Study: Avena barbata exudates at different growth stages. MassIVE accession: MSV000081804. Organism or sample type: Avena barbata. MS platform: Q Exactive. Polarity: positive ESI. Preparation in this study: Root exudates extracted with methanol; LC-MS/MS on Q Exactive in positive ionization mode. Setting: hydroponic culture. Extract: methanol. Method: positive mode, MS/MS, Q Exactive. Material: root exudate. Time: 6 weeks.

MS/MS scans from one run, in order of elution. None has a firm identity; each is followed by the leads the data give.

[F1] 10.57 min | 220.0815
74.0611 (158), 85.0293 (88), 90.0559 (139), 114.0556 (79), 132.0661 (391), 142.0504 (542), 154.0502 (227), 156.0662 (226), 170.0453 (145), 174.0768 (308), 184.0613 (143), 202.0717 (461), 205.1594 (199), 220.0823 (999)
Fragments with one fitting formula: 156.0662 C7H10NO3+, 142.0504 C6H8NO3+, 132.0661 C5H10NO3+, 114.0556 C5H8NO2+, 90.0559 C3H8NO2+, 85.0293 C4H5O2+, 74.0611 C3H8NO+. No confident formula. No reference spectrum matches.

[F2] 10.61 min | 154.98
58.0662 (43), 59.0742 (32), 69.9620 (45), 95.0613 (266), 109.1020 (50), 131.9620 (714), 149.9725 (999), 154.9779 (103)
Likely inorganic or metal-containing ion.

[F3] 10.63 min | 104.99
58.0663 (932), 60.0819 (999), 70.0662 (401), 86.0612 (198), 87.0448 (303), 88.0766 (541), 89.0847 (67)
No confident formula. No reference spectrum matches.

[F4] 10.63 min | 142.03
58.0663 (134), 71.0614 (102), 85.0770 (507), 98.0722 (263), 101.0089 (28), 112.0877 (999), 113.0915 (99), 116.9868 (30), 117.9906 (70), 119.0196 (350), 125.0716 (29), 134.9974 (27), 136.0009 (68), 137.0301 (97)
No confident formula. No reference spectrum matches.

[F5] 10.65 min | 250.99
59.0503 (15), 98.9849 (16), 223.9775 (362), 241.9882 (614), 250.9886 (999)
Likely inorganic or metal-containing ion.

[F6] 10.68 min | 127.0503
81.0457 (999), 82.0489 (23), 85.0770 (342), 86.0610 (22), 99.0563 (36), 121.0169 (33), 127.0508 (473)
Fragments with one fitting formula: 81.0457 C4H5N2+. No confident formula. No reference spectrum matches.

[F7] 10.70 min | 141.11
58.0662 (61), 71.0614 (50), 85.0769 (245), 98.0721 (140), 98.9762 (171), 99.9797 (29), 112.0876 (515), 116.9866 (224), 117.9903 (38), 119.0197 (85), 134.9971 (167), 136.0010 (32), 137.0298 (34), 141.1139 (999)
No confident formula. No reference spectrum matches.

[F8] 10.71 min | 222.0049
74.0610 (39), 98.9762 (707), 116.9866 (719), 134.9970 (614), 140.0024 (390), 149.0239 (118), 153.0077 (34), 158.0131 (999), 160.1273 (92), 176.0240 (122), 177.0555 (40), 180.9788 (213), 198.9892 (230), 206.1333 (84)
Likely calcium adduct ion: CaC6H9NO4Na+.

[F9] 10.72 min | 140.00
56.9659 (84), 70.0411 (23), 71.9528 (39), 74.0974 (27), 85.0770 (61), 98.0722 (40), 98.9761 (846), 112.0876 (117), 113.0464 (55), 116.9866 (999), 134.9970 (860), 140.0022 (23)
Likely inorganic or metal-containing ion.

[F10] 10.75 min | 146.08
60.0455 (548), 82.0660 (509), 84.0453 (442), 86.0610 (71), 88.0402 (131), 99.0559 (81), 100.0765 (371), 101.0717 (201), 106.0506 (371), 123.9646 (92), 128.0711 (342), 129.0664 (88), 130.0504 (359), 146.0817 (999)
Fragments with one fitting formula: 130.0504 C5H8NO3+, 128.0711 C6H10NO2+, 106.0506 C3H8NO3+, 101.0717 C4H9N2O+, 100.0765 C5H10NO+, 99.0559 C4H7N2O+, 88.0402 C3H6NO2+. No confident formula. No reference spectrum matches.

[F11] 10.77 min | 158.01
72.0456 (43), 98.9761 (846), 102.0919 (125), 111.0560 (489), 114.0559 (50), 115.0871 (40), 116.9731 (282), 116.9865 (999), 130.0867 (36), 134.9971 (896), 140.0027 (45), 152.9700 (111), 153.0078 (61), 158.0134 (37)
Likely inorganic or metal-containing ion.

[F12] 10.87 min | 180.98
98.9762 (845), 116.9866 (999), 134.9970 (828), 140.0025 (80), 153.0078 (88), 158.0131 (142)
Likely calcium adduct ion: CaC4H3N3O3+.

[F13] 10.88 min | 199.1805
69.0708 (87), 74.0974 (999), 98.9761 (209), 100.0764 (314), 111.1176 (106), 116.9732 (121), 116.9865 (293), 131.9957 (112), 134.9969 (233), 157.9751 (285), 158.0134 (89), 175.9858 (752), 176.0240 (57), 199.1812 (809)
Fragments with one fitting formula: 111.1176 C8H15+, 100.0764 C5H10NO+, 74.0974 C4H12N+, 69.0708 C5H9+. No confident formula. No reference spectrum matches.

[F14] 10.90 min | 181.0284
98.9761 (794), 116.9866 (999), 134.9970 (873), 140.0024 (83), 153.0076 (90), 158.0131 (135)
Likely calcium adduct ion: CaC6H9N2O2+.

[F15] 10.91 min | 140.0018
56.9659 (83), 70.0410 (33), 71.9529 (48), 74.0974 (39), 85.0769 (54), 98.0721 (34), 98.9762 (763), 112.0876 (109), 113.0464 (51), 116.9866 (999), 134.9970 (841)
Likely inorganic or metal-containing ion.

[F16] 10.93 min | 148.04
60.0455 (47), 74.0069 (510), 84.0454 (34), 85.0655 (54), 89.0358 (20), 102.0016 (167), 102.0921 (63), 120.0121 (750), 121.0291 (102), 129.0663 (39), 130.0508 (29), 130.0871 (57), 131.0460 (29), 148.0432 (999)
Fragments with one fitting formula: 85.0655 C5H9O+. No confident formula. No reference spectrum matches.

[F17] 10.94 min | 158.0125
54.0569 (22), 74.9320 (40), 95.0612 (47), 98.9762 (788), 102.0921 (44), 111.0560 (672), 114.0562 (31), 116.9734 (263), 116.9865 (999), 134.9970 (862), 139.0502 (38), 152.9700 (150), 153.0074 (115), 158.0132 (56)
Likely inorganic or metal-containing ion.

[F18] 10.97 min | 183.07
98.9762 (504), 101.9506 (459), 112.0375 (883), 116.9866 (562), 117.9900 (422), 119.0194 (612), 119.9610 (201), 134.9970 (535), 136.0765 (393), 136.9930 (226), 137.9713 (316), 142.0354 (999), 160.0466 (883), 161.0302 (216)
No confident formula. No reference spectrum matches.

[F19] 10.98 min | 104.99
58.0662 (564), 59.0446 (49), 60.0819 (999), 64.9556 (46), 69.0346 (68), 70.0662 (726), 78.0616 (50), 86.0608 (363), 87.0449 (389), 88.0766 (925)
No confident formula. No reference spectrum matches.

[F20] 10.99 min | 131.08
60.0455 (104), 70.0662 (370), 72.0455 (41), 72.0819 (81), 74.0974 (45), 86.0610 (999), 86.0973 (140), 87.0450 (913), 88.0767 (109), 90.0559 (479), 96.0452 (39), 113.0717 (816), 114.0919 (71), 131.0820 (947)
No confident formula. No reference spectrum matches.

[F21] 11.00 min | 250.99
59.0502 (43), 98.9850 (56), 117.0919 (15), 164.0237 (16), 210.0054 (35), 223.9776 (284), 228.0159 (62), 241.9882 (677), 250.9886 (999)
Likely inorganic or metal-containing ion.

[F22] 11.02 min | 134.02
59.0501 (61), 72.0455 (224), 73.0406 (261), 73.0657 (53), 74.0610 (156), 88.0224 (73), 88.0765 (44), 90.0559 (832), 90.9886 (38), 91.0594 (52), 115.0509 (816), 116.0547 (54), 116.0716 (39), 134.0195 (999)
No confident formula. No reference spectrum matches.

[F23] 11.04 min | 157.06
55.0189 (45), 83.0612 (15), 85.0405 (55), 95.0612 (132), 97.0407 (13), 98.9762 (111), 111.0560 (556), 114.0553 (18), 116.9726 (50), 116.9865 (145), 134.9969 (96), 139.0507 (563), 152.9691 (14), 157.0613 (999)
Fragments with one fitting formula: 139.0507 C6H7N2O2+, 111.0560 C5H7N2O+, 95.0612 C5H7N2+, 85.0405 C3H5N2O+. No confident formula. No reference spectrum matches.

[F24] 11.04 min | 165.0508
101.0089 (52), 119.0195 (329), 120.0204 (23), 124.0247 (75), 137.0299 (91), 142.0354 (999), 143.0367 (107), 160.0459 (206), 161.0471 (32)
Likely magnesium adduct ion: MgC6H9N2O2+.

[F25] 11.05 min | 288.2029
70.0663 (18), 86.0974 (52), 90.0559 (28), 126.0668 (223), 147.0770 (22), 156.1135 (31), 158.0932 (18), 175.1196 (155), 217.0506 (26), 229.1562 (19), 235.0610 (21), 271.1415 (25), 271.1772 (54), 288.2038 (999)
Fragments with one fitting formula: 158.0932 C6H12N3O2+, 156.1135 C7H14N3O+, 147.0770 C5H11N2O3+, 126.0668 C5H8N3O+, 86.0974 C5H12N+. No confident formula. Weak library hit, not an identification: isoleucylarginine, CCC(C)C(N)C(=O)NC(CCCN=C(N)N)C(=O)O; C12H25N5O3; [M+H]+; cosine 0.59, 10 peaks.

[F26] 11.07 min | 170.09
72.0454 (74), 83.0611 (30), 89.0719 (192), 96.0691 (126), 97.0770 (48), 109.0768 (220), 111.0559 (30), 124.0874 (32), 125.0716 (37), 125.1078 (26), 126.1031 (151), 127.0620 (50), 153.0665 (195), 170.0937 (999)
Fragments with one fitting formula: 109.0768 C6H9N2+, 97.0770 C5H9N2+, 89.0719 C3H9N2O+, 72.0454 C3H6NO+. No confident formula. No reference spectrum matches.

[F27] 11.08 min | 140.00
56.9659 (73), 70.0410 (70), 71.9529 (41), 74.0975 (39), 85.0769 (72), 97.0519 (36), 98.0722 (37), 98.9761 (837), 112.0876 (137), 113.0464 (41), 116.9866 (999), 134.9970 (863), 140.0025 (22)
Likely inorganic or metal-containing ion.

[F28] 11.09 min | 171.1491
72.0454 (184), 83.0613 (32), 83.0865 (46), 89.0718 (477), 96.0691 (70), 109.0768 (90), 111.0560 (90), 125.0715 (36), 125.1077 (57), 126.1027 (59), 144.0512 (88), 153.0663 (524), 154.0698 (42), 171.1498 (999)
Fragments with one fitting formula: 126.1027 C6H12N3+, 125.1077 C7H13N2+, 89.0718 C3H9N2O+, 83.0865 C6H11+, 83.0613 C4H7N2+, 72.0454 C3H6NO+. No confident formula. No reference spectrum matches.

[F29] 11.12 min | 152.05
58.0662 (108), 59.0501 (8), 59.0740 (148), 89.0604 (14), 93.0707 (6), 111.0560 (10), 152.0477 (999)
Fragments with one fitting formula: 89.0604 C4H9O2+, 59.0501 C3H7O+. No confident formula. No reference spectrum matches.
